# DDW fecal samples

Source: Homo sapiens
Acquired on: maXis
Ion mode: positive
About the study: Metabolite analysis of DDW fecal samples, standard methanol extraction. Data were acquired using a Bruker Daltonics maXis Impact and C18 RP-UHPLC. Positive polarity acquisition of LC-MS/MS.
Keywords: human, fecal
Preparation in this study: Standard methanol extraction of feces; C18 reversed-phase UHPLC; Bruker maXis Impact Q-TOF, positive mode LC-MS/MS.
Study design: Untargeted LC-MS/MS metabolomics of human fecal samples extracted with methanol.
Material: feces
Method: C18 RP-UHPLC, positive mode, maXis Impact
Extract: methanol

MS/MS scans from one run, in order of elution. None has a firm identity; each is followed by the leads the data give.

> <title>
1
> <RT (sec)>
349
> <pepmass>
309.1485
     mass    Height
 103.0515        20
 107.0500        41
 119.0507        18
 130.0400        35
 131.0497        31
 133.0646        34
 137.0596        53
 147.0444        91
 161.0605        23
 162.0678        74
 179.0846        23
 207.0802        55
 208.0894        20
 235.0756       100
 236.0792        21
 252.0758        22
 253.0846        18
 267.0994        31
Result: Best ion formula, uncertain: C20H21O3+.
Peaks:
253.0846 C16H13O3+
235.0756 C16H11O2+
208.0894 C15H12O+•
207.0802 C15H11O+
179.0846 C14H11+
162.0678 C10H10O2+•
161.0605 C10H9O2+
147.0444 C9H7O2+
137.0596 C8H9O2+
133.0646 C9H9O+
131.0497 C9H7O+
107.0500 C7H7O+

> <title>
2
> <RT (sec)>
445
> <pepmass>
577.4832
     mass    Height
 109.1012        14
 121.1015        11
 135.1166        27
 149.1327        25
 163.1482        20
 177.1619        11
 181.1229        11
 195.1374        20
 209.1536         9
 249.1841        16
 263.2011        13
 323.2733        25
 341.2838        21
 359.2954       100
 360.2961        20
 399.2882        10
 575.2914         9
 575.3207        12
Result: Best ion formula, uncertain: C36H65O5+. The call may need more than this one scan.
Peaks:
359.2954 C24H39O2+
263.2011 C17H27O2+
249.1841 C16H25O2+
209.1536 C13H21O2+
195.1374 C12H19O2+
181.1229 C11H17O2+
163.1482 C12H19+
149.1327 C11H17+
135.1166 C10H15+
121.1015 C9H13+
109.1012 C8H13+

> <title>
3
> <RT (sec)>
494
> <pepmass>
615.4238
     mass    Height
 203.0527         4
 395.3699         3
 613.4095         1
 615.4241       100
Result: Best ion formula, uncertain: C35H60NaO7+.

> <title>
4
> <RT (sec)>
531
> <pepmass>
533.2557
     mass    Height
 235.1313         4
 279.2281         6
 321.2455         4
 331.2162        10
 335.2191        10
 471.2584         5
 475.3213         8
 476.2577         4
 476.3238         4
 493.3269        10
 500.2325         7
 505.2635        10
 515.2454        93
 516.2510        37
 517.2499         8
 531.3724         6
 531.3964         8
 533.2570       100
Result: Best ion formula, uncertain: C33H33N4O3+.
Peaks:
533.2570 C33H33N4O3+ precursor
515.2454 C33H31N4O2+
331.2162 C23H27N2+

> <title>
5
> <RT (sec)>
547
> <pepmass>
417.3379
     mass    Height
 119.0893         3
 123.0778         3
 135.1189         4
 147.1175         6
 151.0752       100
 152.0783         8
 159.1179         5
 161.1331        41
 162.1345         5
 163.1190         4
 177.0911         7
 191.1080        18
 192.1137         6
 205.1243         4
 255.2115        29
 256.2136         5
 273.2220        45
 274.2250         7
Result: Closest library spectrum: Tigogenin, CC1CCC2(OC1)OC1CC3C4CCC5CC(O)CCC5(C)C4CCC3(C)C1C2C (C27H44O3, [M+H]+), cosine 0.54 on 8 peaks; too weak to name it. Candidate ion formulas, none certain: C27H45O3+ 0.84. If C27H45O3+: peaks explained: 273.2220 C19H29O+, 255.2115 C19H27+, 177.0911 C11H13O2+, 161.1331 C12H17+, 151.0752 C9H11O2+, 147.1175 C11H15+.

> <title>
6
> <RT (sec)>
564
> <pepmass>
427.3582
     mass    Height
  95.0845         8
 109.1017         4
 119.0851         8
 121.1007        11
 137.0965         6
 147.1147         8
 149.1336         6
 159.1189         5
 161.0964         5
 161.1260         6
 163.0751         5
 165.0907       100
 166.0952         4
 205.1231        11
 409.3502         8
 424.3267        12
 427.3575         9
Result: Likely formula C29H46O2 ([M+H]+, ion C29H47O2+). Likely class: Prenol lipids.
Candidates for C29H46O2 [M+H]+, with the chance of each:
CC(C)=CCCC(C)=CCCC(C)CCCC1(C)CCc2c(C)c(O)c(C)c(C)c2O1 (30%)
CC(C)=CCCC(C)=CCCC(C)=CCCC(C)CCc1c(C)c(O)c(C)c(C)c1O (8%)
none of these (62%)
Peaks:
427.3575 C29H47O2+ precursor
205.1231 C13H17O2+
165.0907 C10H13O2+
163.0751 C10H11O2+
161.0964 C11H13O+
137.0965 C9H13O+
121.1007 C9H13+
119.0851 C9H11+
109.1017 C8H13+

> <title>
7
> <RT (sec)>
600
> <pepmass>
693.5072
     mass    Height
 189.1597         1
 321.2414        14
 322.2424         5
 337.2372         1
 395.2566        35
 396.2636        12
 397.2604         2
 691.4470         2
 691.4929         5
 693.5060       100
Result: Best ion formula, uncertain: C42H70NaO6+.
Peaks:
693.5060 C42H70NaO6+ precursor
337.2372 C20H33O4+

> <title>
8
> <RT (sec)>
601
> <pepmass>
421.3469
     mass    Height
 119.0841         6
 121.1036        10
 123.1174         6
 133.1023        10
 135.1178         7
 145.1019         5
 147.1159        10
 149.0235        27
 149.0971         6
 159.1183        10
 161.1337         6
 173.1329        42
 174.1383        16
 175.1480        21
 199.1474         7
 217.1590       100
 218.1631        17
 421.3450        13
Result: Candidate ion formulas, none certain: C30H45O+ 0.72. If C30H45O+: assigned ions: 217.1590 C15H21O+, 199.1474 C15H19+, 175.1480 C13H19+, 173.1329 C13H17+, 147.1159 C11H15+, 145.1019 C11H13+, 123.1174 C9H15+.

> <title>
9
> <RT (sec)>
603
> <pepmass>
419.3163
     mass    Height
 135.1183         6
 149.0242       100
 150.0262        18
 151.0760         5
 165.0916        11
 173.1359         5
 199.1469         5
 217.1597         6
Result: Likely formula C26H42O4 ([M+H]+, ion C26H43O4+). Likely class: Benzene and substituted derivatives.
Candidates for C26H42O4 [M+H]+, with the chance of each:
Diisononyl phthalate, CC(C)CCCCCCOC(=O)c1ccccc1C(=O)OCCCCCCC(C)C (17%)
Octyl decyl phthalate, CCCCCCCCCCOC(=O)c1ccccc1C(=O)OCCCCCCCC (4%)
none of these (79%)
Peaks:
217.1597 C15H21O+
165.0916 C10H13O2+
151.0760 C9H11O2+
149.0242 C8H5O3+

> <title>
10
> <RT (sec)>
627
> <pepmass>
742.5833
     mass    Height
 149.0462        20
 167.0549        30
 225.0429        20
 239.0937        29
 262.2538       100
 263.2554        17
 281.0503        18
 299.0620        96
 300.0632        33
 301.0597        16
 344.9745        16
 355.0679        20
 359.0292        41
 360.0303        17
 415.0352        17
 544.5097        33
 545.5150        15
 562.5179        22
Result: Mass differences fit C6H12O6 to 562.5179.

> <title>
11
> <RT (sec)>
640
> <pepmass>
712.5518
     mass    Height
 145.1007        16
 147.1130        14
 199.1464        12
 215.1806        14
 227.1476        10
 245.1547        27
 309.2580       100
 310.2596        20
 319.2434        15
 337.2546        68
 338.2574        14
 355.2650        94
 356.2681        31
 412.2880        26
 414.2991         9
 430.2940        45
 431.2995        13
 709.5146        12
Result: Likely formula C44H73NO6 ([M+H]+, ion C44H74NO6+). Likely class: Steroids and steroid derivatives. A better scan would help confirm this.
Candidates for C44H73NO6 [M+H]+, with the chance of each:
CCCCCC=CCC=CCCCCCCCC(=O)OC1CCC2(C)C(CCC3C2CC(O)C2(C)C(C(C)CCC(=O)NCC(=O)O)CCC32)C1 (41%)
none of these (59%)
Peaks:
430.2940 C26H40NO4+
414.2991 C26H40NO3+
355.2650 C24H35O2+
319.2434 C24H31+
309.2580 C23H33+
245.1547 C16H21O2+
215.1806 C16H23+
145.1007 C11H13+

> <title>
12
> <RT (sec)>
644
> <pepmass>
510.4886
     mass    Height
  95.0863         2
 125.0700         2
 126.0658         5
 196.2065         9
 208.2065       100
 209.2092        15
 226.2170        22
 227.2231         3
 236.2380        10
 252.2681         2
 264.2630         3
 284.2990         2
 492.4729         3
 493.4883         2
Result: Likely the lipid Cer 32:1;O2 (C32H63NO3, [M+H]+).
Peaks:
236.2380 C16H30N+
226.2170 C14H28NO+
208.2065 C14H26N+
196.2065 C13H26N+

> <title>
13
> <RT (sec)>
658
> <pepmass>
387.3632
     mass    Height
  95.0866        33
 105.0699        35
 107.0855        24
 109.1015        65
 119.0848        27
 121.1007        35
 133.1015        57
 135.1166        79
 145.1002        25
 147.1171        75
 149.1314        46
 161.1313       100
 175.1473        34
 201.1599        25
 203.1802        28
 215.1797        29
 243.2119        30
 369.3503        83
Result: Likely formula C27H46O ([M+H]+, ion C27H47O+). Likely class: Steroids and steroid derivatives.
Candidates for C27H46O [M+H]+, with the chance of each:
Cholestan-3-One, CC(C)CCCC(C)C1CCC2C3CCC4CC(=O)CCC4(C)C3CCC12C (29%)
CC(C)CCCC(C)C1CCC2C3CCC4CC(O)CCC45CC35CCC12C (5%)
none of these (66%)
Peaks:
369.3503 C27H45+
243.2119 C18H27+
215.1797 C16H23+
203.1802 C15H23+
175.1473 C13H19+
147.1171 C11H15+
145.1002 C11H13+
135.1166 C10H15+
133.1015 C10H13+
121.1007 C9H13+
119.0848 C9H11+
109.1015 C8H13+
107.0855 C8H11+
105.0699 C8H9+

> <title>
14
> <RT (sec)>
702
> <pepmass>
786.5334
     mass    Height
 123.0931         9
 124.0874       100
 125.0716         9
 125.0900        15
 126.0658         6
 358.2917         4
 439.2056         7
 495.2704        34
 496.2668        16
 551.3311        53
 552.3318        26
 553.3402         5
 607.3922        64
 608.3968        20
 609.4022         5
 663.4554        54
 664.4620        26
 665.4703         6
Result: Fragments with one fitting formula: 126.0658 C5H8N3O+, 125.0716 C6H9N2O+.

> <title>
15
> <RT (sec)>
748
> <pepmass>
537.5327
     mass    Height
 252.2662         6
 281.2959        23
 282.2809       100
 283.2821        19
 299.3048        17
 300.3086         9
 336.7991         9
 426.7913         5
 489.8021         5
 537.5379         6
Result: Ion formula C34H69N2O2+; adduct and structure open.

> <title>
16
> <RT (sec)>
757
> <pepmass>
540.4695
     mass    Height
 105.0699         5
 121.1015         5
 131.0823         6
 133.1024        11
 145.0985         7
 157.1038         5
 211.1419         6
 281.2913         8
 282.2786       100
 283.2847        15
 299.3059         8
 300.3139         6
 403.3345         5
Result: Fragments with one fitting formula: 121.1015 C9H13+, 105.0699 C8H9+.

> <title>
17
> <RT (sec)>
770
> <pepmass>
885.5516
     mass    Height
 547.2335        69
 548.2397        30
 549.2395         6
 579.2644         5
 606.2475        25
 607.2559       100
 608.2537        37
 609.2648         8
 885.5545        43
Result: Likely formula C55H72N4O6 ([M+H]+, ion C55H73N4O6+). Likely class: Tetrapyrroles and derivatives.
Candidates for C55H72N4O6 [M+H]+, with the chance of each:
C=CC1=C(C)C2=NC1=CC1=NC(=C(CC)C1=CO)C=c1[nH]c3c(c1C)C(=O)C(C(=O)OC)C=3C1=NC(=C2)C(C)C1CCC(=O)OCC=C(C)CCCC(C)CCCC(C)CCCC(C)C (30%)
C=CC1=C(C)C2=NC1=CC1=NC(=CC3=NC4=C(C5=NC(=C2)C(C)C5CCC(=O)OCC=C(C)CCCC(C)CCCC(C)CCCC(C)C)C(O)(C(=O)OC)C(=O)C4=C3C)C(CC)=C1C (7%)
C=CC1=C2C=C3N=C(C=c4[nH]c5c(c4C)C(=O)C(C(=O)OC)C=5C4=NC(=CC(=N2)C1=CO)C(C)C4CCC(=O)OCC=C(C)CCCC(C)CCCC(C)CCCC(C)C)C(CC)=C3C (4%)
none of these (59%)
Peaks:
885.5545 C55H73N4O6+ precursor
607.2559 C35H35N4O6+
606.2475 C35H34N4O6+•
547.2335 C33H31N4O4+

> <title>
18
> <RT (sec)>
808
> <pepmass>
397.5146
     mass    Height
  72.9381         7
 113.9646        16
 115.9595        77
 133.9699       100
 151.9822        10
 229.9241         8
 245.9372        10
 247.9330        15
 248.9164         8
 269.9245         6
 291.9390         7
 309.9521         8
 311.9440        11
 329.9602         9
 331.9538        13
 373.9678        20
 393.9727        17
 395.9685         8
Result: Reads as inorganic or metal-containing ion.
